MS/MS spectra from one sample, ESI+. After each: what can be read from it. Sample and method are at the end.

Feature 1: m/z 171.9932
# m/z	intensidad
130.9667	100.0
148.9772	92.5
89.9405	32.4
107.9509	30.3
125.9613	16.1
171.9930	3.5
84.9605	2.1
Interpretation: Reads as inorganic or metal-containing ion. tR 1.5 min.

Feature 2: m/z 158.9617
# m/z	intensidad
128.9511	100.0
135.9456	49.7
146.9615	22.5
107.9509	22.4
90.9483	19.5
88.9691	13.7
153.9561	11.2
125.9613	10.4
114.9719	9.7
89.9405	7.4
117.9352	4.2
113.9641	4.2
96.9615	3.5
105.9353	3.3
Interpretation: Reads as inorganic or metal-containing ion. tR 1.9 min.

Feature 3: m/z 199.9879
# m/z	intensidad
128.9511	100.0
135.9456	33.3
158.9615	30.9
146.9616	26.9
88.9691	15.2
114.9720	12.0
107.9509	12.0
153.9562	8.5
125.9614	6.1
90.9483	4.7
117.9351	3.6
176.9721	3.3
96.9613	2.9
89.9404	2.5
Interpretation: Reads as inorganic or metal-containing ion. tR 1.9 min.

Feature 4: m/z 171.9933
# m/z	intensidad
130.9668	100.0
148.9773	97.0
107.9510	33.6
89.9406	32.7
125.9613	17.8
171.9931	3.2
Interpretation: Reads as inorganic or metal-containing ion. tR 2.1 min.

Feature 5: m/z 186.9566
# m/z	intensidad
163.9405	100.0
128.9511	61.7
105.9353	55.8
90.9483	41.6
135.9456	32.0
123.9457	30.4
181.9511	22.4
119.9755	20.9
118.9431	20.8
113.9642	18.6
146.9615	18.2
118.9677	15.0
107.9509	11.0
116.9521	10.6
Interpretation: Reads as inorganic or metal-containing ion. tR 2.1 min.

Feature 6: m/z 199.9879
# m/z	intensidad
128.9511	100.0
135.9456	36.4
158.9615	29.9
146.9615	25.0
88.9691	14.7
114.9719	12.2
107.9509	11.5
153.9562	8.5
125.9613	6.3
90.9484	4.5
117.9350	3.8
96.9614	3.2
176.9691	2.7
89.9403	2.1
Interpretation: Reads as inorganic or metal-containing ion. tR 2.2 min.

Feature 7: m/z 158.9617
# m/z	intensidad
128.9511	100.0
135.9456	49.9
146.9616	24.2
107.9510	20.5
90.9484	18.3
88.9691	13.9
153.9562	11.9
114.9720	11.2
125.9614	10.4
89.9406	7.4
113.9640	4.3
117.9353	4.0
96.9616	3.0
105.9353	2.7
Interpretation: Reads as inorganic or metal-containing ion. tR 2.4 min.

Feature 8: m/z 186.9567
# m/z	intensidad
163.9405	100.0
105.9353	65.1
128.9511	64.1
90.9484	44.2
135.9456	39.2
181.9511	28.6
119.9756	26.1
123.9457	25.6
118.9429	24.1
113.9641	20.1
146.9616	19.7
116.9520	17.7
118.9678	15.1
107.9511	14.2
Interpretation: Reads as inorganic or metal-containing ion. tR 2.5 min.

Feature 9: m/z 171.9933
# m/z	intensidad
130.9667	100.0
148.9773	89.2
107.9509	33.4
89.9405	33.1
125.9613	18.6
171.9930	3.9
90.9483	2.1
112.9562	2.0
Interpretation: Reads as inorganic or metal-containing ion. tR 2.5 min.

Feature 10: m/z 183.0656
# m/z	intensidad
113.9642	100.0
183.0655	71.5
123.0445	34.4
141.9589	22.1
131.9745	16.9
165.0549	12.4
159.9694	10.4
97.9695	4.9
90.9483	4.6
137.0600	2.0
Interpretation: Ion C9H11O4+, likely [M+H]+ of C9H10O4; structure open. Much of the strong signal is not assigned to this ion. tR 2.6 min.

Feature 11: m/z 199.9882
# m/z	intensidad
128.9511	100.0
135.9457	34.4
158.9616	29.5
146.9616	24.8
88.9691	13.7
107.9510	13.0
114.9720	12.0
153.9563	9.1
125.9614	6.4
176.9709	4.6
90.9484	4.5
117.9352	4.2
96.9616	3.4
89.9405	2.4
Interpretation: Reads as inorganic or metal-containing ion. tR 2.7 min.

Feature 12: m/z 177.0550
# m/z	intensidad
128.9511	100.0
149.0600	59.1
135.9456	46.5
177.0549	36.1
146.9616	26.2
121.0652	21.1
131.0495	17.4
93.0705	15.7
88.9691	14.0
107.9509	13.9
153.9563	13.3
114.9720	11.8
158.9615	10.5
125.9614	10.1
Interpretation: Best ion formula, uncertain: C10H9O3+. Much of the strong signal is not assigned to this ion. tR 2.8 min.

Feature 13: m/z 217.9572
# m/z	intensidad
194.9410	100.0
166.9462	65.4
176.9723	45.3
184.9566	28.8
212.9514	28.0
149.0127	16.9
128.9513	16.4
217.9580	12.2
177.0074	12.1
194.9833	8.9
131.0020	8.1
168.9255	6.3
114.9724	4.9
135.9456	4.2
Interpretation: Reads as inorganic or metal-containing ion. tR 2.9 min.

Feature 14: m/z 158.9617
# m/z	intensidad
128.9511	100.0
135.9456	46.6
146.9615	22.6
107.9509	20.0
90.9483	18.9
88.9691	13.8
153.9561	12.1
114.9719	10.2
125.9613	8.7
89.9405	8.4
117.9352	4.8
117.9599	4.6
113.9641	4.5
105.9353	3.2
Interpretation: Reads as inorganic or metal-containing ion. tR 3.0 min.

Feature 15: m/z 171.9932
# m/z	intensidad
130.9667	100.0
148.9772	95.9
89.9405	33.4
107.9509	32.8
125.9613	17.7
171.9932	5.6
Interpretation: Reads as inorganic or metal-containing ion. tR 3.1 min.

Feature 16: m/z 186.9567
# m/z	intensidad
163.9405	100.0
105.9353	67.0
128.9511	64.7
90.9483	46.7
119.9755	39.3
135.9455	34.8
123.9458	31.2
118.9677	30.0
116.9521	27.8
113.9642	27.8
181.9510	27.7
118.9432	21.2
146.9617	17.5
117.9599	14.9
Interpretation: Reads as inorganic or metal-containing ion. tR 3.2 min.

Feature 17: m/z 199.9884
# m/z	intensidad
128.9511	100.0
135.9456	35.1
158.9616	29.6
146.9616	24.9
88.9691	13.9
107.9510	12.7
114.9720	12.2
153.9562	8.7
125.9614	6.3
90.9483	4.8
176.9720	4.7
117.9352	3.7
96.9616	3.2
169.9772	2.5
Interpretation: Reads as inorganic or metal-containing ion. tR 3.6 min.

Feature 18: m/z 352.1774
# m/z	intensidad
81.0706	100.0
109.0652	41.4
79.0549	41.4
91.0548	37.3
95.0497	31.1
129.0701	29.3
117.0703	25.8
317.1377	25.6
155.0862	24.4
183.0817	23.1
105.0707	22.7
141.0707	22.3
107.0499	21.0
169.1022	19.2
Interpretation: Best ion formula, uncertain: C18H26NO6+. This spectrum alone may not be enough to confirm it. tR 3.7 min.
Peaks:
  183.0817: C13H11O+
  169.1022: C13H13+
  155.0862: C12H11+
  141.0707: C11H9+
  129.0701: C10H9+
  117.0703: C9H9+
  109.0652: C7H9O+
  107.0499: C7H7O+
  105.0707: C8H9+
  95.0497: C6H7O+
  91.0548: C7H7+
  81.0706: C6H9+
  79.0549: C6H7+

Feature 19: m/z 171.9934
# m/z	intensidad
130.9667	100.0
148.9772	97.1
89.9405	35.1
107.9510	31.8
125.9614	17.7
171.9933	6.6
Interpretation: Reads as inorganic or metal-containing ion. tR 3.7 min.

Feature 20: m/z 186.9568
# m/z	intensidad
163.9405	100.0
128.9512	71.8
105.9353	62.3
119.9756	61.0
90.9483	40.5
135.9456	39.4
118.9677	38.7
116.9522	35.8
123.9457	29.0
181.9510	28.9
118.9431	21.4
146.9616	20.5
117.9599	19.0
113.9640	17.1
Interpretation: Reads as inorganic or metal-containing ion. tR 3.7 min.

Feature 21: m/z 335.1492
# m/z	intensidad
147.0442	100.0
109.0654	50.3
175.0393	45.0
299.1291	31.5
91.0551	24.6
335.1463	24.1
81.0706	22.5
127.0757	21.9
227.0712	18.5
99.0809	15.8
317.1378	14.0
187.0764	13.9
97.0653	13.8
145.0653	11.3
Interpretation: Ion formula C18H23O6+; adduct and structure open. A better scan would help confirm this. tR 3.8 min.
Peaks:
  299.1291: C18H19O4+
  187.0764: C12H11O2+
  175.0393: C10H7O3+
  147.0442: C9H7O2+
  145.0653: C10H9O+
  127.0757: C7H11O2+
  109.0654: C7H9O+
  99.0809: C6H11O+
  97.0653: C6H9O+
  91.0551: C7H7+
  81.0706: C6H9+

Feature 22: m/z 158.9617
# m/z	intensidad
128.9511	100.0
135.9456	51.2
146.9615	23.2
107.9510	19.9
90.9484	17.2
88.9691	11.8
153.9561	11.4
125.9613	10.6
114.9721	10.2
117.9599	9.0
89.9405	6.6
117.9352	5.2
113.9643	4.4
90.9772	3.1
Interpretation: Reads as inorganic or metal-containing ion. tR 3.8 min.

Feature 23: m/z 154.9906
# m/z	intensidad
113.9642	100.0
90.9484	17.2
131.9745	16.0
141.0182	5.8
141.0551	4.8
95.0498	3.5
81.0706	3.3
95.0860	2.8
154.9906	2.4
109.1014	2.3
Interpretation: Reads as iron adduct ion (FeC4H7N2O+). tR 3.9 min.

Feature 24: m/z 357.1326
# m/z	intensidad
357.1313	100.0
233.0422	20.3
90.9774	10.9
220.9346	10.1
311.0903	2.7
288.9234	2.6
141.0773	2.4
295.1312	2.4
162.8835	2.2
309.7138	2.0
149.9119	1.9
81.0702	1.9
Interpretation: Formula: undetermined. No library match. tR 4.0 min.

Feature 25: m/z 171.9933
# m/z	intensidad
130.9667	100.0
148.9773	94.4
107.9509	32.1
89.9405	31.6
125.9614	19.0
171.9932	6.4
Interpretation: Reads as inorganic or metal-containing ion. tR 4.1 min.

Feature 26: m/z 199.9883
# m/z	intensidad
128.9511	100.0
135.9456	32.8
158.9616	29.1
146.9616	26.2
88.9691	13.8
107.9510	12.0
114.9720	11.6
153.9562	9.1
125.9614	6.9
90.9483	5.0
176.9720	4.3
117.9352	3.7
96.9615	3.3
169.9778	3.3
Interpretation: Reads as inorganic or metal-containing ion. tR 4.2 min.

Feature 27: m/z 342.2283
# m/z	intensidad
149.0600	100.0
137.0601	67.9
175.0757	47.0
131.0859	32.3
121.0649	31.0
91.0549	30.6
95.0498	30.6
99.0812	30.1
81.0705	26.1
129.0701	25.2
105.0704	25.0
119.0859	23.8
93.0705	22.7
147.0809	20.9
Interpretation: Ion C18H32NO5+, likely [M+NH4]+ of C18H28O5; structure open. tR 4.4 min.
Peaks:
  175.0757: C11H11O2+
  149.0600: C9H9O2+
  147.0809: C10H11O+
  137.0601: C8H9O2+
  131.0859: C10H11+
  129.0701: C10H9+
  121.0649: C8H9O+
  119.0859: C9H11+
  105.0704: C8H9+
  99.0812: C6H11O+
  95.0498: C6H7O+
  93.0705: C7H9+
  91.0549: C7H7+
  81.0705: C6H9+

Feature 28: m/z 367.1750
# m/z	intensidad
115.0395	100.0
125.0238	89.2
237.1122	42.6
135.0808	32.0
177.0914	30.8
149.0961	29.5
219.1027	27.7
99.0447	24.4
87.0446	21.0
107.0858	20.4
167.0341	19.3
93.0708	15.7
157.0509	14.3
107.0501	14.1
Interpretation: Best ion formula, uncertain: C19H27O7+. tR 4.4 min.
Peaks:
  237.1122: C13H17O4+
  219.1027: C13H15O3+
  177.0914: C11H13O2+
  167.0341: C8H7O4+
  157.0509: C7H9O4+
  149.0961: C10H13O+
  135.0808: C9H11O+
  125.0238: C6H5O3+
  115.0395: C5H7O3+
  107.0858: C8H11+
  107.0501: C7H7O+
  99.0447: C5H7O2+
  93.0708: C7H9+
  87.0446: C4H7O2+

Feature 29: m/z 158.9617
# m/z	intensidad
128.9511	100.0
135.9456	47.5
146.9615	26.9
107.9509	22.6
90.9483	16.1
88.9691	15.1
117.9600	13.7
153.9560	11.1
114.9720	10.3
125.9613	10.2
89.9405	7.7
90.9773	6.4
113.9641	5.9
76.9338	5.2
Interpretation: Reads as inorganic or metal-containing ion. tR 4.5 min.

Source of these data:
Organism or sample type: Stachytarpheta cayennensis
Instrument: Q Exactive
Sample metadata: extract: methanol-water (4:1); method: C18 reverse phase, positive mode, Q Exactive; material: plant; latitude and longitude as deposited: 21.64 N, 158.07 W
Study: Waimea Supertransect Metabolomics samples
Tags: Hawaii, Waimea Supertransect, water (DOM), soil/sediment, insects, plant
